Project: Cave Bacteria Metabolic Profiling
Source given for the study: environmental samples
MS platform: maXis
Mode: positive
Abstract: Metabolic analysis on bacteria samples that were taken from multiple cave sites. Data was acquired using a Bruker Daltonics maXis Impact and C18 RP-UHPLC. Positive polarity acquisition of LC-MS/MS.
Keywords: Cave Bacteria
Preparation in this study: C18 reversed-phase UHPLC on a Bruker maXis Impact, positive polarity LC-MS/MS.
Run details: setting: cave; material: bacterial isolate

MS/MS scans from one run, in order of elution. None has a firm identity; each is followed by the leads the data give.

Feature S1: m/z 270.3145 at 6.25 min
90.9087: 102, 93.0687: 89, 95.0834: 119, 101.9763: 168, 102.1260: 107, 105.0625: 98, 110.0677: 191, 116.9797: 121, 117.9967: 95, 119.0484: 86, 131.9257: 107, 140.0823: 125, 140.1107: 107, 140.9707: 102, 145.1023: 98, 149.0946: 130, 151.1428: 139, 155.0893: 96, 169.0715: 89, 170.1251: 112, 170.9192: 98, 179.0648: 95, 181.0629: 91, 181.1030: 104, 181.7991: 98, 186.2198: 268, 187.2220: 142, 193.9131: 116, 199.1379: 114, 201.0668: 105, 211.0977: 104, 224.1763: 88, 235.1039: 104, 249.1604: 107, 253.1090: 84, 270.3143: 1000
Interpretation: Ion formula probably C18H40N+. Much of the strong signal is not assigned to this ion.

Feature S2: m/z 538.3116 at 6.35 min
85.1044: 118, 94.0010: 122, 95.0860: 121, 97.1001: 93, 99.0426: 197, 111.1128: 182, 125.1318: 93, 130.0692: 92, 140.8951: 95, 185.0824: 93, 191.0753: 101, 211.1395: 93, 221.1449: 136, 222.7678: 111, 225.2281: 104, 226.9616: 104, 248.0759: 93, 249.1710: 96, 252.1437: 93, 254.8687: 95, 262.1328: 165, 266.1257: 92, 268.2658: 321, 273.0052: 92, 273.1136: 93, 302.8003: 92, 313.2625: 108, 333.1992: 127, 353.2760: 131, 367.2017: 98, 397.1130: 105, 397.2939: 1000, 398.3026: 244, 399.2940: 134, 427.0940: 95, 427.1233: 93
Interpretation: Likely the lipid PE 20:1;O (C25H48NO9P, [M+H]+). This scan alone may not settle the call. (p = 0.77).
Peak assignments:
398.3026 = C19H45NO5P+
397.2939 = C23H41O5+
273.1136 = C16H17O4+
268.2658 = C17H34NO+
252.1437 = C10H22NO6+
249.1710 = C12H25O5+
185.0824 = C9H13O4+
125.1318 = C9H17+
99.0426 = C5H7O2+
97.1001 = C7H13+
95.0860 = C7H11+

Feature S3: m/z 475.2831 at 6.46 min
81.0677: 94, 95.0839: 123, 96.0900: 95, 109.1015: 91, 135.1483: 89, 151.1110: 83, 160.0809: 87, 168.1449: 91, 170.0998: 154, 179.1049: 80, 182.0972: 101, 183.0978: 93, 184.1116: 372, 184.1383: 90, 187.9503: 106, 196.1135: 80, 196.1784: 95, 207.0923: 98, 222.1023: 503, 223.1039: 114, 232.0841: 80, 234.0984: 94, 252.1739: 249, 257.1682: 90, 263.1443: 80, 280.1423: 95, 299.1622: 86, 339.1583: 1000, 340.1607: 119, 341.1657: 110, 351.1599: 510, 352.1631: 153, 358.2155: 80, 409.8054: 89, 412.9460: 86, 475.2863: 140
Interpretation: Tentative formulas, best first: C23H43N2O6S+ 0.12. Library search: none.

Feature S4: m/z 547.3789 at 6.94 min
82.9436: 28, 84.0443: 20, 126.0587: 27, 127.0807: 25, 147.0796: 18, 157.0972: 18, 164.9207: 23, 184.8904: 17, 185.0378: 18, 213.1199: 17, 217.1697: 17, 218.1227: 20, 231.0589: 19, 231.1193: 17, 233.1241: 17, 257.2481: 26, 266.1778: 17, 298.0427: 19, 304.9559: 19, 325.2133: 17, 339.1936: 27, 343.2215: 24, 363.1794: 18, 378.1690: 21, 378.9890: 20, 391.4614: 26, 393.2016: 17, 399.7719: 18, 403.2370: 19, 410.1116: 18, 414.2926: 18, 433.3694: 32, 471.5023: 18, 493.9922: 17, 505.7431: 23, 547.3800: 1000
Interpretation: Ion formula probably C27H56NaO9+. Another ion of the same compound would help confirm this.

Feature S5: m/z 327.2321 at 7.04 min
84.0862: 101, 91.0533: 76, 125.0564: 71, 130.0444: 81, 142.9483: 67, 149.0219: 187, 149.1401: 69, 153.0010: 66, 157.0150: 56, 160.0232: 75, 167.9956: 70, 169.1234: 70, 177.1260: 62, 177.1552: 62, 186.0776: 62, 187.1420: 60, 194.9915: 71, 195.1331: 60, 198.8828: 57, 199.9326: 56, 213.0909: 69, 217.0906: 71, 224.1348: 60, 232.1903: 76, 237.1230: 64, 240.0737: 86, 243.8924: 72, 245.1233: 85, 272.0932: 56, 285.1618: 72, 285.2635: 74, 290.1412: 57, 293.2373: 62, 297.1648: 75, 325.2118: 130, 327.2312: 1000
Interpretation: Ion formula probably C22H31O2+. This scan alone may not settle the call.

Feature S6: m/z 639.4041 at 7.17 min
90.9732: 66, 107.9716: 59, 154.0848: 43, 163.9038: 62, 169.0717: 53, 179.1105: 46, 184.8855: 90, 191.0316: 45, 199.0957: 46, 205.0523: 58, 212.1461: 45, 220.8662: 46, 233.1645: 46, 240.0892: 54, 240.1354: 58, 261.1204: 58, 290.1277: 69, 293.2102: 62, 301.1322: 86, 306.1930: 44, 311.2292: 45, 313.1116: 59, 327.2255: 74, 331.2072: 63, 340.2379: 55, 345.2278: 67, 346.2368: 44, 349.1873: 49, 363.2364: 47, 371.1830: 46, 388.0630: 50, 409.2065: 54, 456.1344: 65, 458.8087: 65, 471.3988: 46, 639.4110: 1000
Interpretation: Ion formula probably C33H60NaO10+. Another ion of the same compound would help confirm this.

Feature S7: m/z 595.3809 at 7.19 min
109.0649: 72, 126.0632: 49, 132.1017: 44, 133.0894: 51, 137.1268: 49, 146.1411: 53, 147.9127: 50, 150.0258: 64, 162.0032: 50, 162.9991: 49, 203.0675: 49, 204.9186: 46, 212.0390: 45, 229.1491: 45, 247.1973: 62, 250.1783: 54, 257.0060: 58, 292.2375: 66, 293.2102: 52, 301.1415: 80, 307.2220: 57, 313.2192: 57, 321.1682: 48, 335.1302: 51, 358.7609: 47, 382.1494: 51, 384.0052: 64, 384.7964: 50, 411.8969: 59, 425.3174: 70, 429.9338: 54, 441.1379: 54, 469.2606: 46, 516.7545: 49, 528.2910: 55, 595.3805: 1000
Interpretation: Ion formula probably C31H56NaO9+. Another ion of the same compound would help confirm this.

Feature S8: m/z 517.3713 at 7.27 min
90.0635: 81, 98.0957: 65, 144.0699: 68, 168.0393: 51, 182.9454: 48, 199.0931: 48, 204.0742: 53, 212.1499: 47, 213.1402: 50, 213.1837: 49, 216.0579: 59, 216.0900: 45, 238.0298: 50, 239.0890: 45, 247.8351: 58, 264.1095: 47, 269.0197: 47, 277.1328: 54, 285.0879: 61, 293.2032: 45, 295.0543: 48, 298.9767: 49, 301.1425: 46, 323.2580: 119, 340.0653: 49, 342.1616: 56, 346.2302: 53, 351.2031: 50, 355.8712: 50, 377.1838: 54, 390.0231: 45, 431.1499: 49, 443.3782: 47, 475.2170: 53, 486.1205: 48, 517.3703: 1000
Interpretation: Ion formula probably C26H54NaO8+. Another ion of the same compound would help confirm this.
